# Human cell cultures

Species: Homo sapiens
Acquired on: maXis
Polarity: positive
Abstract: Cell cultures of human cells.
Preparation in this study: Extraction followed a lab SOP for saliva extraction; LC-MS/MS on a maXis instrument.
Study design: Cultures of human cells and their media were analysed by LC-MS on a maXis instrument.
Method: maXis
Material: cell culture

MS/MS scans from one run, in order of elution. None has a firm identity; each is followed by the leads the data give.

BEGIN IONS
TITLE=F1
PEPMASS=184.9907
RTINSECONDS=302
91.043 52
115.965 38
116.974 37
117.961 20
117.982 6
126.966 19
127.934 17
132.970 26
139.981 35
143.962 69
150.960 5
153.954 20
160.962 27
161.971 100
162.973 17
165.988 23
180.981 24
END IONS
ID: Likely inorganic or metal-containing ion. This scan alone may not settle the call.

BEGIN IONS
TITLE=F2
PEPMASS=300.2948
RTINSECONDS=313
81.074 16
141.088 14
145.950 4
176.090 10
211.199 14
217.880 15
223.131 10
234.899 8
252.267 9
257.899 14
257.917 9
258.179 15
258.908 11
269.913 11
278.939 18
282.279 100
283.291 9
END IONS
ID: Ion formula C18H38NO2+; adduct and structure open. This scan alone may not settle the call. Some main peaks are unassigned, so the spectrum may be mixed.

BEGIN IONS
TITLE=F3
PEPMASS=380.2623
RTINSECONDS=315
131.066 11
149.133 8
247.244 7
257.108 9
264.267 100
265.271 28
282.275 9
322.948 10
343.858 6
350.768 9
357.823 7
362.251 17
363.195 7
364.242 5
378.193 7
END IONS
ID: Losses from the precursor: H2O to 362.251. Ion formula C18H39NO5P+; adduct and structure open.

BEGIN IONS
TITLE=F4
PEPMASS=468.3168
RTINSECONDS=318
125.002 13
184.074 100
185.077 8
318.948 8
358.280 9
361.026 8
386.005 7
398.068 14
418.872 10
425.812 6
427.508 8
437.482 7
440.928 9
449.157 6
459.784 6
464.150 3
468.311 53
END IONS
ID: Best ion formula, uncertain: C22H47NO7P+. This scan alone may not settle the call.

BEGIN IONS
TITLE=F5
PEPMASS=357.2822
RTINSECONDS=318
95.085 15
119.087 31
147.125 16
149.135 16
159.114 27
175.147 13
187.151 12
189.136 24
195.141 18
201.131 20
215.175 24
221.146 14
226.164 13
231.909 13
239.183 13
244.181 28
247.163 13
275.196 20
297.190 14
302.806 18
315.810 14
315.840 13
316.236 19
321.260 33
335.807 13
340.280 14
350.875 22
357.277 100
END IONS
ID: Losses from the precursor: 2 H2O to 321.260. Assigned ions: 321.260 C24H33+, 149.135 C11H17+, 119.087 C9H11+, 95.085 C7H11+. Best ion formula, uncertain: C24H37O2+. Some main peaks are unassigned, so the spectrum may be mixed.

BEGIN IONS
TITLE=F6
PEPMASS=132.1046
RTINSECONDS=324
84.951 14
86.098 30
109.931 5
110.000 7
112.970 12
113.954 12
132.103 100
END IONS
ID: Losses from the precursor: CH2O2 to 86.098. Low-mass fragments fit 86.098 C5H12N+. Formula: undetermined. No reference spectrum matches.

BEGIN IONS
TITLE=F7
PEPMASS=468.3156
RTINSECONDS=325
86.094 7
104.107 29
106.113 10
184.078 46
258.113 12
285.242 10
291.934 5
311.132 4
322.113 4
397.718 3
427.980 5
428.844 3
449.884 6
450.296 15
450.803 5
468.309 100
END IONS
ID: Ion formula C22H47NO7P+; adduct and structure open. Class: Glycerophospholipids. This scan alone may not settle the call.

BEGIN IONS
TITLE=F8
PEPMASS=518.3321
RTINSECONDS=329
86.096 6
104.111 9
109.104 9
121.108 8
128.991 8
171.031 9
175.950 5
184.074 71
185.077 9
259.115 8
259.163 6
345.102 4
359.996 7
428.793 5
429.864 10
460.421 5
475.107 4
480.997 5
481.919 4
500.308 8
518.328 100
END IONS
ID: Fragments: 259.115 C19H15O+, 86.096 C5H12N+. Best ion formula, uncertain: C26H49NO7P+.

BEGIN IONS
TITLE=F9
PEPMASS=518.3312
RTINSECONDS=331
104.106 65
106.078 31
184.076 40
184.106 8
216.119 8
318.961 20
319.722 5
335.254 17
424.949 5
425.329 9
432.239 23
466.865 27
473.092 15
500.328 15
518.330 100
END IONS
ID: Probably LPC 18:3, C26H48NO7P, as [M+H]+.

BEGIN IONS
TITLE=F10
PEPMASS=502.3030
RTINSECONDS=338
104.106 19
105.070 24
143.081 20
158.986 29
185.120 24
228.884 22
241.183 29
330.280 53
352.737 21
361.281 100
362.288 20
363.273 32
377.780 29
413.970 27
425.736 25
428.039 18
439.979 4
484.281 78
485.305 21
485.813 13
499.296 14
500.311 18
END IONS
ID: Losses from the precursor: C2H8NO4P to 361.281. Low-mass fragments fit 104.106 C5H14NO+. Formula: undetermined. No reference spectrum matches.

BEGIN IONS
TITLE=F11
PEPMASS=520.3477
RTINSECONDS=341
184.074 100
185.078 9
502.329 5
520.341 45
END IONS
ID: Main product ions: 502.329 C26H49NO6P+, 184.074 C5H15NO4P+. C26H51NO7P+; most likely C26H50NO7P as [M+H]+. No structure assigned.

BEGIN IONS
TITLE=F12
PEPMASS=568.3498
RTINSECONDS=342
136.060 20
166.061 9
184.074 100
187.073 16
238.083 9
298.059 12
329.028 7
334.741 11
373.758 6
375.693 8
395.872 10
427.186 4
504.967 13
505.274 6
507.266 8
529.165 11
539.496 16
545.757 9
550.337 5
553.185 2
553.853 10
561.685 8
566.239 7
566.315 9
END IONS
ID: Probably LPC 22:6, C30H50NO7P, as [M+H]+. This scan alone may not settle the call.

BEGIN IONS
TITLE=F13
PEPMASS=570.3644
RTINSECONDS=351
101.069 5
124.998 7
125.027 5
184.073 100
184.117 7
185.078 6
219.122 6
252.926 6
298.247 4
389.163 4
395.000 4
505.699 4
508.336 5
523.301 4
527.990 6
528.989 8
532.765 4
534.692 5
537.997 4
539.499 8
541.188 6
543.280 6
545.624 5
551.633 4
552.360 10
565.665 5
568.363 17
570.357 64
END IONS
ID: C30H53NO7P+; most likely C30H52NO7P as [M+H]+. No structure assigned. This scan alone may not settle the call.

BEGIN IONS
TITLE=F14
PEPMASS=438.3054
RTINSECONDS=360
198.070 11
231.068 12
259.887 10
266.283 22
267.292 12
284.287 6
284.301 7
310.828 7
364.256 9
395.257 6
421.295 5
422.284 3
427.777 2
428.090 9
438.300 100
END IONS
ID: Candidate ion formulas, none certain: C28H40NO3+, score 0.17. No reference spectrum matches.

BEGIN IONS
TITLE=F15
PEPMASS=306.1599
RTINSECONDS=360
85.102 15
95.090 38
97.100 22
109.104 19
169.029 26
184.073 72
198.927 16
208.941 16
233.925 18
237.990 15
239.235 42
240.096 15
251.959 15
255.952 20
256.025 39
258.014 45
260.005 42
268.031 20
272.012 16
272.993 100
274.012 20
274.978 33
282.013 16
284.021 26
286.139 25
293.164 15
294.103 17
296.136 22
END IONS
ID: Low-mass fragments fit 97.100 C7H13+, 85.102 C6H13+. Formula: undetermined. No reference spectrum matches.

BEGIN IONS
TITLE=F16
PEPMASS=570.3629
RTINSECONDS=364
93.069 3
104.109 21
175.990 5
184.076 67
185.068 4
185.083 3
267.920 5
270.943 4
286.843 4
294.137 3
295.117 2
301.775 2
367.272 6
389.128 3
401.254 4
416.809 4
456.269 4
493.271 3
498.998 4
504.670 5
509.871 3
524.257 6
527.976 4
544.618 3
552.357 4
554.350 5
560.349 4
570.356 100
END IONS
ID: Fragment formulas: 493.271 C27H42O6P+, 456.269 C27H39NO3P+, 185.083 C9H13O4+, 104.109 C5H14NO+, 93.069 C7H9+. C30H53NO7P+; most likely C30H52NO7P as [M+H]+. No structure assigned.

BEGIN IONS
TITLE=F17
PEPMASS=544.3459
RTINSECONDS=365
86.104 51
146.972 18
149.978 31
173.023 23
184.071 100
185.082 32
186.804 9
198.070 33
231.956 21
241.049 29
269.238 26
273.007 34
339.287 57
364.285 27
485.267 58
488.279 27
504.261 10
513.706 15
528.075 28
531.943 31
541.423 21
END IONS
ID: Losses from the precursor: C4H8 to 488.279, C3H9N to 485.267. Best ion formula, uncertain: C28H51NO7P+. This scan alone may not settle the call.

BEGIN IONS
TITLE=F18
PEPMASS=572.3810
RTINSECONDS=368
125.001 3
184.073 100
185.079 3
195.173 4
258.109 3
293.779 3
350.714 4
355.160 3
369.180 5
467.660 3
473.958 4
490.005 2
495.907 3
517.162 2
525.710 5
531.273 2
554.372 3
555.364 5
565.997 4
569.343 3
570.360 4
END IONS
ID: Probably LPC 22:4, C30H54NO7P, as [M+H]+. This scan alone may not settle the call.

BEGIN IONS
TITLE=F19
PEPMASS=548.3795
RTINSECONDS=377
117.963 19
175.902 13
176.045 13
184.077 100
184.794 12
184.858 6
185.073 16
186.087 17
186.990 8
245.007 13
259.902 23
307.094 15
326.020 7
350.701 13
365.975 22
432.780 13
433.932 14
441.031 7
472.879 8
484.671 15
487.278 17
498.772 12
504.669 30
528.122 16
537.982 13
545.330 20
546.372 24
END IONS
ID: Best ion formula, uncertain: C28H55NO7P+. This scan alone may not settle the call. Some main peaks are unassigned, so the spectrum may be mixed.
